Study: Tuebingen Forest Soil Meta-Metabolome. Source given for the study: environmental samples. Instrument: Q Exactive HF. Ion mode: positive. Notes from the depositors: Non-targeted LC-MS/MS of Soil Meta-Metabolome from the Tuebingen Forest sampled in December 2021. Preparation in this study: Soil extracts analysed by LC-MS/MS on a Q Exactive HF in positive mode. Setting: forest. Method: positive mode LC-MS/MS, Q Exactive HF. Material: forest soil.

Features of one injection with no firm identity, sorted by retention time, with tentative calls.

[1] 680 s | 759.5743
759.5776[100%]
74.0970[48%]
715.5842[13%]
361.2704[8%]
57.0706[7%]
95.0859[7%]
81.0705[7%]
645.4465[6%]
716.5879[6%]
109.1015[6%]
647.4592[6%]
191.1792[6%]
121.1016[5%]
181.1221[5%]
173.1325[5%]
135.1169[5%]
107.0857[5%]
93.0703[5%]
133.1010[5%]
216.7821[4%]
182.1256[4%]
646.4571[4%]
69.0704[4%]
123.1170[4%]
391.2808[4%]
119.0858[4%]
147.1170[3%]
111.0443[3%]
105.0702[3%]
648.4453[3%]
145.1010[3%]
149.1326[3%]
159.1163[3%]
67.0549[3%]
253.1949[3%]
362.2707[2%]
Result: Mass differences fit CO2 to 715.5842. Low-mass fragments fit 119.0858 C9H11+, 111.0443 C6H7O2+, 109.1015 C8H13+, 107.0857 C8H11+, 105.0702 C8H9+, 95.0859 C7H11+, 93.0703 C7H9+, 69.0704 C5H9+.

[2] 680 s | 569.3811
377.2683[100%] (C23H37O4+)
123.1169[93%]
151.1117[82%] (C10H15O+)
69.0705[77%] (C5H9+)
457.4013[73%]
153.1273[70%] (C10H17O+)
69.0341[49%] (C4H5O+)
74.0970[48%]
379.2835[46%]
81.0704[44%] (C6H9+)
83.0860[34%] (C6H11+)
109.1015[33%] (C8H13+)
95.0859[30%] (C7H11+)
57.0706[29%] (C4H9+)
378.2718[29%]
89.0602[20%]
191.1792[20%] (C14H23+)
107.0858[18%] (C8H11+)
135.1167[18%]
133.1010[17%]
67.0549[16%] (C5H7+)
121.1012[16%]
458.4052[15%]
71.0861[15%] (C5H11+)
109.0651[13%] (C7H9O+)
133.0858[13%]
173.1323[13%]
380.2881[12%]
93.0703[11%] (C7H9+)
149.1323[10%]
163.1478[10%] (C12H19+)
154.1304[10%]
55.0550[10%] (C4H7+)
119.0858[9%] (C9H11+)
152.1152[9%]
147.1167[9%]
Result: Tentative composition C33H54NaO6+. Another ion of the same compound would help confirm this. (p = 0.88)

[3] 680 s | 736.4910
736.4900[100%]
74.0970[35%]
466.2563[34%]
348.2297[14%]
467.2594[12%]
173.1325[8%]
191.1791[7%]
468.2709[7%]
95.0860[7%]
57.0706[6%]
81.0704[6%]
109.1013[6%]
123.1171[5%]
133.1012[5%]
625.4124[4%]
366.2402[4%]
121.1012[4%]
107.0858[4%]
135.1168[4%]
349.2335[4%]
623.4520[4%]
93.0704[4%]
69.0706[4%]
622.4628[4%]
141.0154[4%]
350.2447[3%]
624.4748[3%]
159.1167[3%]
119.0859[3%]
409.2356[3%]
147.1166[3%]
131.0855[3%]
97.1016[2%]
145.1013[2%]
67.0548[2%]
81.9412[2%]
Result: Low-mass fragments fit 119.0859 C9H11+, 109.1013 C8H13+, 107.0858 C8H11+, 97.1016 C7H13+, 95.0860 C7H11+, 93.0704 C7H9+, 81.0704 C6H9+, 67.0548 C5H7+.

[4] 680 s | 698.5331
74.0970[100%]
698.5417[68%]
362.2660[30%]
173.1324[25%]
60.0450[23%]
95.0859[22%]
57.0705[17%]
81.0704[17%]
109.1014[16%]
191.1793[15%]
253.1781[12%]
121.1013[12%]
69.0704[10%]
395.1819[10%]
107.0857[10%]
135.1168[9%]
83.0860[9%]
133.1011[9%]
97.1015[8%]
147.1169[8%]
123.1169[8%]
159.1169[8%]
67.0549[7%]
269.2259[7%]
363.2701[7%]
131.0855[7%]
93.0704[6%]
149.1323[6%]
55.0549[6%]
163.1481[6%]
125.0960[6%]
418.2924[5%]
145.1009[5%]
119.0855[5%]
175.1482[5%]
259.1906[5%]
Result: Low-mass fragments fit 163.1481 C12H19+, 125.0960 C8H13O+, 119.0855 C9H11+, 109.1014 C8H13+, 107.0857 C8H11+, 97.1015 C7H13+, 95.0859 C7H11+, 93.0704 C7H9+, 83.0860 C6H11+, 81.0704 C6H9+, 74.0970 C4H12N+. Formula candidates: C43H72NO6+, score 0.14.

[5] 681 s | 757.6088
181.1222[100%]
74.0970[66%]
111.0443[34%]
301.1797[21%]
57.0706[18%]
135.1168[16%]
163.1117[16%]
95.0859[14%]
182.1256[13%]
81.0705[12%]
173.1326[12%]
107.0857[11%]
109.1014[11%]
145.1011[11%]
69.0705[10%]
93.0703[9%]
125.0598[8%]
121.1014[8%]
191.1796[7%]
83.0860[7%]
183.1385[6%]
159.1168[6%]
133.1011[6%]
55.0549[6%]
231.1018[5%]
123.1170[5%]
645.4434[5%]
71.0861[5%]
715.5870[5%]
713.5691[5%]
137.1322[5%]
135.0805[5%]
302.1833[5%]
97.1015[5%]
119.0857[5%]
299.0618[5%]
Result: Low-mass fragments fit 163.1117 C11H15O+, 137.1322 C10H17+, 135.0805 C9H11O+, 125.0598 C7H9O2+, 119.0857 C9H11+, 111.0443 C6H7O2+, 109.1014 C8H13+, 107.0857 C8H11+, 97.1015 C7H13+, 95.0859 C7H11+, 93.0703 C7H9+, 83.0860 C6H11+.

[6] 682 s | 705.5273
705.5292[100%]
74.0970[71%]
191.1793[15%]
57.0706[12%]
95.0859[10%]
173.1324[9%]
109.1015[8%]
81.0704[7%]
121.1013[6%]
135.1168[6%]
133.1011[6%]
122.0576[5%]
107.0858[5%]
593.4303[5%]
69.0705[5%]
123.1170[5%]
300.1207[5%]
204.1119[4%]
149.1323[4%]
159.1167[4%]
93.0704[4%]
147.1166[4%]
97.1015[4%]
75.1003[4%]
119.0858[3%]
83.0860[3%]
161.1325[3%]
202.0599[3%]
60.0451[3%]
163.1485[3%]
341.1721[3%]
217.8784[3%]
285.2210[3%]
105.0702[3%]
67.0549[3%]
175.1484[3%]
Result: Low-mass fragments fit 109.1015 C8H13+, 107.0858 C8H11+, 97.1015 C7H13+, 95.0859 C7H11+, 93.0704 C7H9+, 81.0704 C6H9+, 74.0970 C4H12N+.

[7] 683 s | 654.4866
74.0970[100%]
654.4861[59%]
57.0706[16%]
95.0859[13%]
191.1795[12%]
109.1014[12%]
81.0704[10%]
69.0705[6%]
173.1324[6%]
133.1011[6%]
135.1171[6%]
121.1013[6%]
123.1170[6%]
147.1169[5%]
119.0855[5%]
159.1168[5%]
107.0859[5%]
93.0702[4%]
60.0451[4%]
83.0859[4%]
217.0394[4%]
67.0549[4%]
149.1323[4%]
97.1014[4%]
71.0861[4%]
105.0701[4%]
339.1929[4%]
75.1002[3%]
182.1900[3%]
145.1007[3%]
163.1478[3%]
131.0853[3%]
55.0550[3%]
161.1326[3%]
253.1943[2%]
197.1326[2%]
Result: Low-mass fragments fit 109.1014 C8H13+, 95.0859 C7H11+, 81.0704 C6H9+, 74.0970 C4H12N+.

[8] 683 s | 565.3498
151.1116[100%] (C10H15O+)
375.2523[49%] (C23H35O4+)
81.0704[26%] (C6H9+)
123.1169[21%]
376.2559[13%]
565.3460[13%] (C33H50NaO6+ precursor)
152.1149[12%]
67.0548[7%] (C5H7+)
95.0859[6%] (C7H11+)
74.0969[4%]
107.0857[4%] (C8H11+)
135.1167[4%]
69.0704[4%]
57.0705[4%]
109.1014[3%]
133.1012[3%]
93.0703[3%]
377.2600[2%]
83.0860[2%]
60.0450[2%]
Result: Ion C33H50NaO6+, likely [M+Na]+ of C33H50O6; structure open. Another ion of the same compound would help confirm this. (p = 0.83)

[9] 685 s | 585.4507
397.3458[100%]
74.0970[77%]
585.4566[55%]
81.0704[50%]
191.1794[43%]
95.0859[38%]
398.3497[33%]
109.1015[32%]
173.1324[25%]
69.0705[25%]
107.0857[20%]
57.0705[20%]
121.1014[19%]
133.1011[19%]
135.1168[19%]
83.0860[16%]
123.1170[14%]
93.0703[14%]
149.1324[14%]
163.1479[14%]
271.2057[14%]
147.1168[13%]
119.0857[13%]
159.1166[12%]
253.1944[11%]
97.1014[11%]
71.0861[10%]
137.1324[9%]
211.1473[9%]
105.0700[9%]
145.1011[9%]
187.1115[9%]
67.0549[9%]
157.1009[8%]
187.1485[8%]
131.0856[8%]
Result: Low-mass fragments fit 163.1479 C12H19+, 137.1324 C10H17+, 119.0857 C9H11+, 109.1015 C8H13+, 107.0857 C8H11+, 105.0700 C8H9+, 97.1014 C7H13+, 95.0859 C7H11+, 93.0703 C7H9+, 83.0860 C6H11+, 81.0704 C6H9+, 74.0970 C4H12N+, 71.0861 C5H11+.

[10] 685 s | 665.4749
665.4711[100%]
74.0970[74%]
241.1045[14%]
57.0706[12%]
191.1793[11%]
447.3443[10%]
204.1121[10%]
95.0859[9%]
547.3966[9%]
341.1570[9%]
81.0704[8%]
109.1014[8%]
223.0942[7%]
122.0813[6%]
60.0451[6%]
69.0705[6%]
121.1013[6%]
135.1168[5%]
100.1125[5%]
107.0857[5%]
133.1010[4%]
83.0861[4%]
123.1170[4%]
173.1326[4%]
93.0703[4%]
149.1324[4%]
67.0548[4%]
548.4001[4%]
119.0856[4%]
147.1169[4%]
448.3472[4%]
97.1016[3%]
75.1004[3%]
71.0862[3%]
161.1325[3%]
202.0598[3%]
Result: Low-mass fragments fit 122.0813 C4H12NO3+, 119.0856 C9H11+, 109.1014 C8H13+, 107.0857 C8H11+, 100.1125 C6H14N+, 95.0859 C7H11+, 93.0703 C7H9+, 83.0861 C6H11+, 81.0704 C6H9+.

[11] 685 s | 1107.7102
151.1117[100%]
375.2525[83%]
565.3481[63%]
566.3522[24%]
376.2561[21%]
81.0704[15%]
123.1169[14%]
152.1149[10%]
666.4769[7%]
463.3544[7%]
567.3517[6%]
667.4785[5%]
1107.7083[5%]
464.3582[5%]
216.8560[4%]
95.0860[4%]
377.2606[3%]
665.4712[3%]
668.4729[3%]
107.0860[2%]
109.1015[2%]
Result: Low-mass fragments fit 151.1117 C10H15O+, 81.0704 C6H9+.

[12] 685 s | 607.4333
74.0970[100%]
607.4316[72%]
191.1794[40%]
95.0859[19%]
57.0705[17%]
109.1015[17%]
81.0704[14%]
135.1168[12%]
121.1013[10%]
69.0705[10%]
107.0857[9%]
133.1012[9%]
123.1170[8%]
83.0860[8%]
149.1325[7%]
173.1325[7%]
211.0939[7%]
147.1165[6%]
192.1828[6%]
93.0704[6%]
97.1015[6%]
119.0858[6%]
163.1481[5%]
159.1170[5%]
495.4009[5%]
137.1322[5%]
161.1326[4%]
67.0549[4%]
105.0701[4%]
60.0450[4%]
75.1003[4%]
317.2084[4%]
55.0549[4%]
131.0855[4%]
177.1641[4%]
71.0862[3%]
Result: Low-mass fragments fit 163.1481 C12H19+, 119.0858 C9H11+, 109.1015 C8H13+, 107.0857 C8H11+, 97.1015 C7H13+, 95.0859 C7H11+, 93.0704 C7H9+, 83.0860 C6H11+, 81.0704 C6H9+.

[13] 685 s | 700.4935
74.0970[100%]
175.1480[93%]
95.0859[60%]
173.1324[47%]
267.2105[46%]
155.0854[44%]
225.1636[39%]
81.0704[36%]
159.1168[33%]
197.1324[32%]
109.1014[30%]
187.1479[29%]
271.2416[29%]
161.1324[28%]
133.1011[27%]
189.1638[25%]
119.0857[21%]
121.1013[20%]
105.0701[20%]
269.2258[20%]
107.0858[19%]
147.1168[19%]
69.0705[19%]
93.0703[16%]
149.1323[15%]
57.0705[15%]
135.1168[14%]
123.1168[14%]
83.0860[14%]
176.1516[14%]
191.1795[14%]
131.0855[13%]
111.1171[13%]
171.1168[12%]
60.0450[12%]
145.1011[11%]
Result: Low-mass fragments fit 155.0854 C12H11+, 119.0857 C9H11+, 111.1171 C8H15+, 109.1014 C8H13+, 107.0858 C8H11+, 105.0701 C8H9+, 95.0859 C7H11+, 93.0703 C7H9+, 83.0860 C6H11+, 81.0704 C6H9+.

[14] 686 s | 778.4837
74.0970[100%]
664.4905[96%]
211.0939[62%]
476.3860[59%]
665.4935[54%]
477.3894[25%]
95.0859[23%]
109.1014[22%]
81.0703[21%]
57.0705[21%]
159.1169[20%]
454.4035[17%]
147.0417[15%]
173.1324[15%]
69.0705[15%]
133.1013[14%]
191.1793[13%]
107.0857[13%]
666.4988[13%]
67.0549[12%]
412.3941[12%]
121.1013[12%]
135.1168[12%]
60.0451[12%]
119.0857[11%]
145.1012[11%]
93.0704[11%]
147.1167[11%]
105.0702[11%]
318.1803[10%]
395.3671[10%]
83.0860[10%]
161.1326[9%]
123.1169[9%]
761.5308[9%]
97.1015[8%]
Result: Low-mass fragments fit 119.0857 C9H11+, 109.1014 C8H13+, 107.0857 C8H11+, 105.0702 C8H9+, 97.1015 C7H13+, 95.0859 C7H11+, 93.0704 C7H9+, 83.0860 C6H11+, 81.0703 C6H9+.

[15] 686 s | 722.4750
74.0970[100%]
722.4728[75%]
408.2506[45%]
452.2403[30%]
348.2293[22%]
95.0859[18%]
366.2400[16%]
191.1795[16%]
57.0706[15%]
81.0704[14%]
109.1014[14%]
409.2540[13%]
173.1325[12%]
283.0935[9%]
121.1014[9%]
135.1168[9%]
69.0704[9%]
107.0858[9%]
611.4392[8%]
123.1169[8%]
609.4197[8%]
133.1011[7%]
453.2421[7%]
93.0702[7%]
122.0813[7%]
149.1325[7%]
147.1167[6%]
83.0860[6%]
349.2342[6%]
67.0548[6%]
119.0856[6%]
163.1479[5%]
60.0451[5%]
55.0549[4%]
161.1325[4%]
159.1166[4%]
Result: Low-mass fragments fit 122.0813 C4H12NO3+, 119.0856 C9H11+, 109.1014 C8H13+, 107.0858 C8H11+, 95.0859 C7H11+, 93.0702 C7H9+, 83.0860 C6H11+, 81.0704 C6H9+.
